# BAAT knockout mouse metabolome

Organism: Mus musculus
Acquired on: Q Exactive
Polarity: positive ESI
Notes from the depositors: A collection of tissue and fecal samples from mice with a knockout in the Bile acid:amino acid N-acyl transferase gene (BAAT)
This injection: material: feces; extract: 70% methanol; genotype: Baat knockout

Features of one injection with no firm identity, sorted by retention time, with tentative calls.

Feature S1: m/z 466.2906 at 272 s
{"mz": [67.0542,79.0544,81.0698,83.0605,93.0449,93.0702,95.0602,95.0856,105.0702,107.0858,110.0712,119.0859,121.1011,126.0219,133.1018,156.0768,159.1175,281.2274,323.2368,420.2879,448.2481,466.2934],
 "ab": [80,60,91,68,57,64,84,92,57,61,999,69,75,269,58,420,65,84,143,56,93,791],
 "ion": ["C5H7+","C6H7+","C6H9+","C4H7N2+","C5H5N2+","C7H9+","C5H7N2+","C7H11+","C8H9+","C8H11+","C5H8N3+","C9H11+","","","C10H13+","C6H10N3O2+","C12H15+","","C23H31O+","","","C24H40N3O6+ precursor"]}
Annotation?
Tentative composition C24H40N3O6+. A better scan would help confirm this.

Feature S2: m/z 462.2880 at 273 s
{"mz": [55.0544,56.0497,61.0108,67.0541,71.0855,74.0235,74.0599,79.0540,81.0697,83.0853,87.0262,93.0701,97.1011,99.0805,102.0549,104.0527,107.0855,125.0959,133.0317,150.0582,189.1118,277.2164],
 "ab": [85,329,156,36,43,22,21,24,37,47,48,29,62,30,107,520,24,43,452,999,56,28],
 "ion": ["C4H7+","C3H6N+","C2H5S+","","C5H11+","","","","","C6H11+","C4H7S+","","C7H13+","","C4H8NO2+","C4H10NS+","","C8H13O+","C5H9O2S+","C5H12NO2S+","C9H17O4+",""]}
What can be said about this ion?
Tentative composition C23H44NO6S+.

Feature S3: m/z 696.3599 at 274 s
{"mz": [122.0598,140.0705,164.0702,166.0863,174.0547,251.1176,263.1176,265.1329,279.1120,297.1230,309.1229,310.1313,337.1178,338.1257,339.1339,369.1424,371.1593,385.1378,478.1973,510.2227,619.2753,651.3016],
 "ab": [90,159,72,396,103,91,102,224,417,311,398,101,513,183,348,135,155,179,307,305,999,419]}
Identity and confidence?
Losses from the precursor: C2H7N to 651.3016. Low-mass fragments fit 166.0863 C9H12NO2+, 140.0705 C7H10NO2+, 122.0598 C7H8NO+. Formula: undetermined. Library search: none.

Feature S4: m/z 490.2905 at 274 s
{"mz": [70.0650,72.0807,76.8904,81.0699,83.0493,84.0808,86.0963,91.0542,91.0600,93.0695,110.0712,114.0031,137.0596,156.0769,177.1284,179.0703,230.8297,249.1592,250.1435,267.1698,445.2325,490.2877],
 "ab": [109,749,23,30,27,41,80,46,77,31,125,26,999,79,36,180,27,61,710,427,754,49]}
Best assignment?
Losses from the precursor: C2H7N to 445.2325. Ranked ion formulas (unconfirmed): C26H40N3O6+, score 0.54. If C26H40N3O6+: fragments: 445.2325 C24H33N2O6+, 267.1698 C14H23N2O3+, 250.1435 C14H20NO3+, 249.1592 C14H21N2O2+, 179.0703 C10H11O3+, 156.0769 C6H10N3O2+, 137.0596 C8H9O2+, 110.0712 C5H8N3+, 91.0542 C7H7+, 86.0963 C5H12N+, 84.0808 C5H10N+, 72.0807 C4H10N+, 70.0650 C4H8N+. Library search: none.

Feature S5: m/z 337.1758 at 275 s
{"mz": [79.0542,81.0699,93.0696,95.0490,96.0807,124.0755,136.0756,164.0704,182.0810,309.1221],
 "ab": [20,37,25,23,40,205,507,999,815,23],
 "ion": ["","","","","C6H10N+","C7H10NO+","C8H10NO+","C9H10NO2+","C9H12NO3+",""]}
What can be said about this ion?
Tentative composition C17H25N2O5+. This ion alone may not settle the call.

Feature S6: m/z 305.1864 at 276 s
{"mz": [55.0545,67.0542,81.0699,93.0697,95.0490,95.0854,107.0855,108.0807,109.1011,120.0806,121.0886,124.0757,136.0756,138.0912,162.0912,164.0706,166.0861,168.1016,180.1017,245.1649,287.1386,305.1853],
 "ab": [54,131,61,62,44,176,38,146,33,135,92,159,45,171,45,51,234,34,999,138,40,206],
 "ion": ["C4H7+","C5H7+","C6H9+","C7H9+","C6H7O+","C7H11+","","C7H10N+","","C8H10N+","","C7H10NO+","C8H10NO+","C8H12NO+","C10H12NO+","C9H10NO2+","C9H12NO2+","","C10H14NO2+","C15H21N2O+","","C17H25N2O3+ precursor"]}
Best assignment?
Tentative composition C17H25N2O3+. A better scan would help confirm this.

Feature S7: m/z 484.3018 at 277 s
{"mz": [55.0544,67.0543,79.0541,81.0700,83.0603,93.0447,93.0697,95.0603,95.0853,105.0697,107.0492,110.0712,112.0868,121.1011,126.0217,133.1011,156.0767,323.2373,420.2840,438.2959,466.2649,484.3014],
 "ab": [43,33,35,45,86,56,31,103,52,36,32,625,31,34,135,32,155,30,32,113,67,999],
 "ion": ["C4H7+","C5H7+","C6H7+","C6H9+","C4H7N2+","C5H5N2+","C7H9+","C5H7N2+","C7H11+","C8H9+","C7H7O+","C5H8N3+","C5H10N3+","","","C10H13+","C6H10N3O2+","C23H31O+","C23H38N3O4+","C23H40N3O5+","","C24H42N3O7+ precursor"]}
Identity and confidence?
C24H42N3O7+; most likely C24H41N3O7 as [M+H]+. No structure assigned. Class: Carboxylic acids and derivatives. A better scan would help confirm this.

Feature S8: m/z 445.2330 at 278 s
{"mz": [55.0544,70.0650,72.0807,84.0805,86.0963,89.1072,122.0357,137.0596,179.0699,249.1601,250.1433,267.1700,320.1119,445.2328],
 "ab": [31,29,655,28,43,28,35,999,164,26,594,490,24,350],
 "ion": ["","","C4H10N+","","C5H12N+","","","C8H9O2+","C10H11O3+","","C14H20NO3+","C14H23N2O3+","","C24H33N2O6+ precursor"]}
Annotation?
Tentatively JBIR-94, COc1cc(CCC(=O)NCCCCNC(=O)CCc2ccc(O)c(OC)c2)ccc1O (C24H32N2O6, [M+H]+). Class: Phenols.
Structure candidates for C24H32N2O6 [M+H]+, most likely first: JBIR-94, COc1cc(CCC(=O)NCCCCNC(=O)CCc2ccc(O)c(OC)c2)ccc1O, p=68%; something else, p=32%
